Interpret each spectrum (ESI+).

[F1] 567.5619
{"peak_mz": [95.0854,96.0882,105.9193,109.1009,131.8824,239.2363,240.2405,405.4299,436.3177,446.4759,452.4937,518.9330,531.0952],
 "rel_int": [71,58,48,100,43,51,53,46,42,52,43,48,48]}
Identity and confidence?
Tentative composition C39H71N2+. This scan alone may not settle the call. Eluted at 73.0 min.

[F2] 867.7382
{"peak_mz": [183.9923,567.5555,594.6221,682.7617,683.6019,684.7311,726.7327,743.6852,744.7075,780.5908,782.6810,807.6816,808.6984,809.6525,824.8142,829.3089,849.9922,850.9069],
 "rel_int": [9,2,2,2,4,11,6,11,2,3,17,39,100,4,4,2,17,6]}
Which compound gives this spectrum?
Tentative composition C51H99N2O8+. This ion alone may not settle the call. Eluted at 67.0 min.

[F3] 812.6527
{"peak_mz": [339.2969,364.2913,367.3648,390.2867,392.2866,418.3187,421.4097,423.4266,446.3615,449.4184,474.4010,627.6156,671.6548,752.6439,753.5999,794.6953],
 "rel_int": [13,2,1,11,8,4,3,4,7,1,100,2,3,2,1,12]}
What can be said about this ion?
Tentative composition C47H91NO7P+. Eluted at 65.3 min.

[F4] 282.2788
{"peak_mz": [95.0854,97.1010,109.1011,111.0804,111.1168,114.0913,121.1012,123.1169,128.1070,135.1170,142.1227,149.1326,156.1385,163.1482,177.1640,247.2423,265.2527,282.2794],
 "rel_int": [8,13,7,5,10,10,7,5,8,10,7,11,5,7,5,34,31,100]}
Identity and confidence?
A weak lead: FA 18:1 amide, C18H35NO, [M+H]+. Eluted at 74.2 min.
Peak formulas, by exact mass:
282.2794 C18H36NO+ (precursor)
265.2527 C18H33O+
247.2423 C18H31+
156.1385 C9H18NO+
149.1326 C11H17+
142.1227 C8H16NO+
135.1170 C10H15+
128.1070 C7H14NO+
123.1169 C9H15+
121.1012 C9H13+
114.0913 C6H12NO+
111.1168 C8H15+
111.0804 C7H11O+
109.1011 C8H13+
97.1010 C7H13+
95.0854 C7H11+

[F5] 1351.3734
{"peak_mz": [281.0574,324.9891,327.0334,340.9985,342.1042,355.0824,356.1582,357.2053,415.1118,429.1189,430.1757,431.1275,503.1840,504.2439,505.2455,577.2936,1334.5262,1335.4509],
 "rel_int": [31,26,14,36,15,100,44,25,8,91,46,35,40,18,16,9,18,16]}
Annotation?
Reads as siloxane background ion. This scan alone may not settle the call. Eluted at 70.5 min.

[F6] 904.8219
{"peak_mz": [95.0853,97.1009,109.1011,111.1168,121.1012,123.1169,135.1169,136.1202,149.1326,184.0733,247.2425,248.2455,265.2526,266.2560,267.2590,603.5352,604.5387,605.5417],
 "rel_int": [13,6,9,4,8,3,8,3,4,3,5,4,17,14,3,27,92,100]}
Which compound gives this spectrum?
Tentative composition C57H108NO6+. What was isolated is the M+2 isotope of that ion. Eluted at 71.2 min.

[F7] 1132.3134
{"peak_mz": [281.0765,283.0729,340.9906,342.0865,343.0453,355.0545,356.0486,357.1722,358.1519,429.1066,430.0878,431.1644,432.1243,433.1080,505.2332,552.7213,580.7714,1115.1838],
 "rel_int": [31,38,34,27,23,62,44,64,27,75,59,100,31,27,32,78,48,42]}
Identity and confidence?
Reads as siloxane background ion. This scan alone may not settle the call. Eluted at 69.1 min.

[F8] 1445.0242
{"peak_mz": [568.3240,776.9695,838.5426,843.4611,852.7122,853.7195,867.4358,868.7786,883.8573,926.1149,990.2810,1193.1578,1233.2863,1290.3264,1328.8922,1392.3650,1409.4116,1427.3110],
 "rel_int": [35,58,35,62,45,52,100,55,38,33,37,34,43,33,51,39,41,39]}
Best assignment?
Tentative composition C77H149NNaO17P2+. This ion alone may not settle the call. Some main peaks are unassigned, so the spectrum may be mixed. Eluted at 67.3 min.

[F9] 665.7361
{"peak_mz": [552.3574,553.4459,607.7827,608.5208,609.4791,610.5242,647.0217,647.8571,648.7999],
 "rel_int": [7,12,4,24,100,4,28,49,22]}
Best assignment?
Reads as inorganic or metal-containing ion. This scan alone may not settle the call. Eluted at 75.0 min.

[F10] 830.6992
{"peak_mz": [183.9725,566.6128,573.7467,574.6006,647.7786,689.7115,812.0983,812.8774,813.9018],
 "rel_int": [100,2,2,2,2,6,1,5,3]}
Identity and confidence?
Tentative composition C48H97NO7P+. Some main peaks are unassigned, so the spectrum may be mixed. Eluted at 70.1 min.

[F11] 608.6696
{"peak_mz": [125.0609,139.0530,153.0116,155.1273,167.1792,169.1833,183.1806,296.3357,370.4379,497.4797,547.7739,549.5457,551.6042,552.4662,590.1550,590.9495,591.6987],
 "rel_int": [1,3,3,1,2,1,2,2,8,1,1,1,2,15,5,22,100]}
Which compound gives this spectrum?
Tentative composition C41H86NO+. This scan alone may not settle the call. Eluted at 69.2 min.

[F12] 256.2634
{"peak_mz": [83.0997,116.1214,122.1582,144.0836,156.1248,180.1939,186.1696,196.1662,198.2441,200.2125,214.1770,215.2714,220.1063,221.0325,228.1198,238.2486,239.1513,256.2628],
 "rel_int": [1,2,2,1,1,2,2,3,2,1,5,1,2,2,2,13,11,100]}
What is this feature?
Tentative composition C16H34NO+. Eluted at 75.0 min.

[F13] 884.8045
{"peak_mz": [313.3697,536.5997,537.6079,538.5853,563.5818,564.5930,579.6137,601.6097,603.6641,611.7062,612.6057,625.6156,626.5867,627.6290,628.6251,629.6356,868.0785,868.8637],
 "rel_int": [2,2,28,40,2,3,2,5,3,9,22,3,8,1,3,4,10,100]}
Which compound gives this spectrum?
Tentative composition C57H106NO5+. This ion alone may not settle the call. Some main peaks are unassigned, so the spectrum may be mixed. Eluted at 71.6 min.

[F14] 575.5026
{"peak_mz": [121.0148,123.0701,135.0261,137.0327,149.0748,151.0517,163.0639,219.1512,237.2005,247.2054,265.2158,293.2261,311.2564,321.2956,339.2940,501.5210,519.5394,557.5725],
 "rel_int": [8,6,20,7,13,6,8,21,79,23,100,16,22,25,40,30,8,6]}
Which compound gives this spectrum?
Tentative composition C37H67O4+. This scan alone may not settle the call. Eluted at 70.5 min.

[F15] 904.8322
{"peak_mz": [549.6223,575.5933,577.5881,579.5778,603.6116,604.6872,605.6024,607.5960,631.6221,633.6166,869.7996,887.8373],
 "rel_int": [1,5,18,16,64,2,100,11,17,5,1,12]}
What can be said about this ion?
Composition C57H110NO6+; not identified further. This scan alone may not settle the call. Eluted at 72.2 min.

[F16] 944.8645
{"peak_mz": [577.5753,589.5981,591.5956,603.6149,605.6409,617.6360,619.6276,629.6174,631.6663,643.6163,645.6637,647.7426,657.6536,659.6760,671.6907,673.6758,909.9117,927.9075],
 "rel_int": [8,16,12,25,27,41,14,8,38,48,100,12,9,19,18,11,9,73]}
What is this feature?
Tentative composition C60H114NO6+. Eluted at 72.4 min.

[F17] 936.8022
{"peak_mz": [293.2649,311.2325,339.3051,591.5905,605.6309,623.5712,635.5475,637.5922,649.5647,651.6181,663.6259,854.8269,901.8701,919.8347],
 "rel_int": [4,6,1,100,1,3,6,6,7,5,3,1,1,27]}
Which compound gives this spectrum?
Tentative composition C60H106NO6+. Eluted at 70.7 min.

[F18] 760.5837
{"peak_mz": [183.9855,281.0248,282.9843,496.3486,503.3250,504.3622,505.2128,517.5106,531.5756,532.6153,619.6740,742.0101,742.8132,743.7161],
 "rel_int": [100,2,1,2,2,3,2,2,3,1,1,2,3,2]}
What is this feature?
Tentative composition C42H83NO8P+. This scan alone may not settle the call. Some main peaks are unassigned, so the spectrum may be mixed. Eluted at 69.0 min.

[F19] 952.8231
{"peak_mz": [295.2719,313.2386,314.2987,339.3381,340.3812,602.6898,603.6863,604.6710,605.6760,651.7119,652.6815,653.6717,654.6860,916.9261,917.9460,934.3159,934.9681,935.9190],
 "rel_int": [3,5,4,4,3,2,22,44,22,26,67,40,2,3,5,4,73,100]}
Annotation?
Tentative composition C61H108NO6+. What was isolated is the M+2 isotope of that ion. Eluted at 70.5 min.

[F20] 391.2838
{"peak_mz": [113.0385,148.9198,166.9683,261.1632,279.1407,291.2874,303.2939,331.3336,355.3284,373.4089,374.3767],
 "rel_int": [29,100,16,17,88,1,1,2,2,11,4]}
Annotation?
Tentative composition C24H39O4+. This scan alone may not settle the call. Some main peaks are unassigned, so the spectrum may be mixed. Eluted at 65.6 min.

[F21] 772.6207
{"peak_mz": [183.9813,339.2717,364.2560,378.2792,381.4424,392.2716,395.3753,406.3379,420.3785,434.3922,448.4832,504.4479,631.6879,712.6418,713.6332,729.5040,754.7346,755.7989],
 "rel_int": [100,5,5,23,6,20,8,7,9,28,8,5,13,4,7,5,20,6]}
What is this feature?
Tentative composition C44H87NO7P+. Some main peaks are unassigned, so the spectrum may be mixed. Eluted at 64.9 min.

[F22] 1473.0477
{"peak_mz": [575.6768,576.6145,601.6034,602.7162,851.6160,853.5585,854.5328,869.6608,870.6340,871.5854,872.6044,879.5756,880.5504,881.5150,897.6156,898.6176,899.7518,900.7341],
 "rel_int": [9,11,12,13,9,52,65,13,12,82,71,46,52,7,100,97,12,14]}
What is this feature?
Tentative composition C81H152NO17P2+. This scan alone may not settle the call. Some main peaks are unassigned, so the spectrum may be mixed. Eluted at 66.0 min.

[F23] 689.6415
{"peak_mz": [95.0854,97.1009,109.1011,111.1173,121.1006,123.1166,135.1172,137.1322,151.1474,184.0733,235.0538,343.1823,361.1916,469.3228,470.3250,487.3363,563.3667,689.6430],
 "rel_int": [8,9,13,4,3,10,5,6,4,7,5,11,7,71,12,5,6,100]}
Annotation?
Tentative composition C43H86NaO4+. This ion alone may not settle the call. Eluted at 69.5 min.

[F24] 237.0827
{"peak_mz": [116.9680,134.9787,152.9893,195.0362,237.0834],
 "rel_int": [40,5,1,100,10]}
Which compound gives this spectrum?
Reads as calcium adduct ion (CaC8H21O3S+). Eluted at 71.4 min.

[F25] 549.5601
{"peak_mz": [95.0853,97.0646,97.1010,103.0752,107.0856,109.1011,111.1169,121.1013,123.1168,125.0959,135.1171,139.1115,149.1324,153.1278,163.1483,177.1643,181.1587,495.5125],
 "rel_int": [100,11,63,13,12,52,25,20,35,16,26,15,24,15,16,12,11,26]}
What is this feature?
Tentative composition C37H73O2+. This scan alone may not settle the call. Eluted at 68.2 min.
Peak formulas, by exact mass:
495.5125 C33H67O2+
181.1587 C12H21O+
177.1643 C13H21+
163.1483 C12H19+
153.1278 C10H17O+
149.1324 C11H17+
139.1115 C9H15O+
135.1171 C10H15+
125.0959 C8H13O+
123.1168 C9H15+
121.1013 C9H13+
111.1169 C8H15+
109.1011 C8H13+
107.0856 C8H11+
103.0752 C5H11O2+
97.1010 C7H13+
97.0646 C6H9O+
95.0853 C7H11+

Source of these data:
Organism: Homo sapiens
Instrument: LTQ Orbitrap Velos
Sample: treatment: MERS-CoV delta4b mutant infection; time: 3 hours; material: Calu-3 2B4 cells; method: lipidomics, positive mode
Data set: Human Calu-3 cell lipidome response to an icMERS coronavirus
